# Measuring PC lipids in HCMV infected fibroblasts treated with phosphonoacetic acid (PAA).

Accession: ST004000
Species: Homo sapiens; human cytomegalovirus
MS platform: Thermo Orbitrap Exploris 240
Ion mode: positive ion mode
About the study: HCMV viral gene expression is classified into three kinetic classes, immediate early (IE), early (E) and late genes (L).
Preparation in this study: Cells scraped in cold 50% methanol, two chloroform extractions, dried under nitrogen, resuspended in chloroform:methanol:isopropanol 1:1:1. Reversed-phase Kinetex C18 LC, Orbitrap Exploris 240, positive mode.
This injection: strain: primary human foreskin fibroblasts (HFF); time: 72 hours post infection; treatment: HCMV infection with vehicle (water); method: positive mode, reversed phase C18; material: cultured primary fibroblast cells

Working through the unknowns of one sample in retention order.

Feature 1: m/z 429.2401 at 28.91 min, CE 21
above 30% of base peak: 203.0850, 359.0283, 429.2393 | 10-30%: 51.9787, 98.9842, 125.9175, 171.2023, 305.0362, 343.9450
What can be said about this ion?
Reads as siloxane background ion. A better scan would help confirm this.

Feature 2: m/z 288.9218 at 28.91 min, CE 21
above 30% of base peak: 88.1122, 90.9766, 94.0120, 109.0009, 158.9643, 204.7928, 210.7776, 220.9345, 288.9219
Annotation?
Reads as inorganic or metal-containing ion.

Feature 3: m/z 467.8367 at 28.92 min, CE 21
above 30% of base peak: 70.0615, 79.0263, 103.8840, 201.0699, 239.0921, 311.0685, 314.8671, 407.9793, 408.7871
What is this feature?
Reads as inorganic or metal-containing ion. A better scan would help confirm this.

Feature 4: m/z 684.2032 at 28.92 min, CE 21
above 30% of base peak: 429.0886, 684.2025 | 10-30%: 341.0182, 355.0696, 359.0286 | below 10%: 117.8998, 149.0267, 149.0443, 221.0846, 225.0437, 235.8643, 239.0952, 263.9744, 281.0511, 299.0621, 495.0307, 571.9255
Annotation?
Reads as siloxane background ion.

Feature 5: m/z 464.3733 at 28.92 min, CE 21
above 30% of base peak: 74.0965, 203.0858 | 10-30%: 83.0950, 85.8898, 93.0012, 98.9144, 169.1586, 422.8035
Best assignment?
Best ion formula, uncertain: C28H50NO4+.

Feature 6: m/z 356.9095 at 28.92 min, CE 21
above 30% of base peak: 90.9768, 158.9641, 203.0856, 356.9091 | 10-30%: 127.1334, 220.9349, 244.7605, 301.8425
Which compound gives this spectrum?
Reads as inorganic or metal-containing ion.

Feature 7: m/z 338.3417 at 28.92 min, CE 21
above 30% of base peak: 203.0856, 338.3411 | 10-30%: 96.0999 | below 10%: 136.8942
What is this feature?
Best ion formula, uncertain: C22H44NO+. A better scan would help confirm this.

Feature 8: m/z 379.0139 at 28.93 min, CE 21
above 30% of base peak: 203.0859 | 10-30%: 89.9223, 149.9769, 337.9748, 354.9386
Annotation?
Reads as inorganic or metal-containing ion. The spectrum may be mixed.

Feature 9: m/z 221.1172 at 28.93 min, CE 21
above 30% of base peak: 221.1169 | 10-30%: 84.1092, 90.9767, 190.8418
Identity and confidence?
Best ion formula, uncertain: C13H17O3+. The spectrum may be mixed.

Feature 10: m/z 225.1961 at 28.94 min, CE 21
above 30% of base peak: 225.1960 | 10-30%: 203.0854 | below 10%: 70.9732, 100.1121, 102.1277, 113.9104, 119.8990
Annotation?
Ion formula C13H25N2O+; adduct and structure open. A better scan would help confirm this.

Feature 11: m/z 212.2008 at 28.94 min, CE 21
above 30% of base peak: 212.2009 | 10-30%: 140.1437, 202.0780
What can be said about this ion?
Best ion formula, uncertain: C13H26NO+.

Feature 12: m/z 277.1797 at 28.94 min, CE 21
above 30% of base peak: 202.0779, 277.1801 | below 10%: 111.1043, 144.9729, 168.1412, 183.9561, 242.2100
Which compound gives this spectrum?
Best ion formula, uncertain: C17H25O3+. A better scan would help confirm this.

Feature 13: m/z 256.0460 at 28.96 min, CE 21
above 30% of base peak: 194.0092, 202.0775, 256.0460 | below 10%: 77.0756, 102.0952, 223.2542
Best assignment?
Best ion formula, uncertain: C11H14NO2S2+. A better scan would help confirm this. The spectrum may be mixed.

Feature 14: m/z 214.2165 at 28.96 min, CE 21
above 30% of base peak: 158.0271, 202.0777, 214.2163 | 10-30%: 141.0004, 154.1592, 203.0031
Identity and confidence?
Best ion formula, uncertain: C13H28NO+. The spectrum may be mixed.

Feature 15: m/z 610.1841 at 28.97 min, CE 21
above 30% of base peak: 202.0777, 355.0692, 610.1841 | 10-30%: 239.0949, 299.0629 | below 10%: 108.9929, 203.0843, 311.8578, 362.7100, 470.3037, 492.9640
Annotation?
Reads as siloxane background ion.
